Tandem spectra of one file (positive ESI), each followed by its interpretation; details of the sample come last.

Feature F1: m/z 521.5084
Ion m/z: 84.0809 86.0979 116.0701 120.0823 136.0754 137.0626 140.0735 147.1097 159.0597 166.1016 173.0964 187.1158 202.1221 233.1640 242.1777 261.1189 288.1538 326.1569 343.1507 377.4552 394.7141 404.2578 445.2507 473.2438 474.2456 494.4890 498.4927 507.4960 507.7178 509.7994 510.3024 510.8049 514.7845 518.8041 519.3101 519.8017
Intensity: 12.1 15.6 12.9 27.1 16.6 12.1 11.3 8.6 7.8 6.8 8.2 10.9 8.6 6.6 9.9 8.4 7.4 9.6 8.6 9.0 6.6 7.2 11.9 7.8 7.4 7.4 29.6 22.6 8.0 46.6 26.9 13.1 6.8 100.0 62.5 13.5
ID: Low-mass fragments fit 116.0701 C5H10NO2+, 86.0979 C5H12N+, 84.0809 C5H10N+. Possible markers: 86.0979 (leucine or isoleucine immonium). No formula scored well. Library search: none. Retention 190 s.

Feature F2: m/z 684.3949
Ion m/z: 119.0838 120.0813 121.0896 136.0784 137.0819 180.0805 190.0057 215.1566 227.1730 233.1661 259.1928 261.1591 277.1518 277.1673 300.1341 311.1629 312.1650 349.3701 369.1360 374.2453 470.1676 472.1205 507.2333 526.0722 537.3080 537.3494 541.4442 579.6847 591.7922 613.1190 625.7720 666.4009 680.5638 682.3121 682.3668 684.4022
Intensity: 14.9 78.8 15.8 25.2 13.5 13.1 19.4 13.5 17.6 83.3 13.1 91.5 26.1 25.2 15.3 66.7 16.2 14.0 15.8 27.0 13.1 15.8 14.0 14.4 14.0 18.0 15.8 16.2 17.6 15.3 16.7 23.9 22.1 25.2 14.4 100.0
annotation: [C9H11+] [C8H10N+] - - - [C13H10N+] - - - [C14H21N2O+] - [C15H21N2O2+] - - [C16H18N3O3+] - - - - - [C22H24N5O7+] - - - - [C29H49N2O7+] - - - - - - - - - [C36H54N5O8+ precursor]
ID: Ion C36H54N5O8+, likely [M+H]+ of C36H53N5O8; structure open. Class: Carboxylic acids and derivatives. This scan alone may not settle the call. Confidence 0.92. Retention 255 s.

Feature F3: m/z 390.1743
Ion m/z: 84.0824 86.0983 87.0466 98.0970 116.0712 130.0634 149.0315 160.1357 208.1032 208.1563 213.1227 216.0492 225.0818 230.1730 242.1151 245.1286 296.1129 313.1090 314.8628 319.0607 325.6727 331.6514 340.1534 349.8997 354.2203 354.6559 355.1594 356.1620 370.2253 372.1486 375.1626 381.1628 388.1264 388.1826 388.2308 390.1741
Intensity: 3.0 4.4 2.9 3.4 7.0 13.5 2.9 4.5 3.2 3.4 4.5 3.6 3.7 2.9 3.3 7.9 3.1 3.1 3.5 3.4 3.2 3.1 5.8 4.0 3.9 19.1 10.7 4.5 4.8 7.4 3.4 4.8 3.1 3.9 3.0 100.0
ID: Low-mass fragments fit 116.0712 C5H10NO2+, 98.0970 C6H12N+, 84.0824 C5H10N+. Possible markers: 84.0824 (lysine or pipecolate immonium). No formula scored well. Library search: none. Retention 200 s.

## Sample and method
Source: Mus musculus
Acquired on: maXis
Method: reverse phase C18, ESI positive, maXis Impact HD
Health: NASH, obesity, HCC
Genotype: wild type
Material: feces
Treatment: high-fat diet
Antibiotics: none
Time: 11 months
Extract: ethanol-water (9:1)
Strain: C57Bl/6
Study: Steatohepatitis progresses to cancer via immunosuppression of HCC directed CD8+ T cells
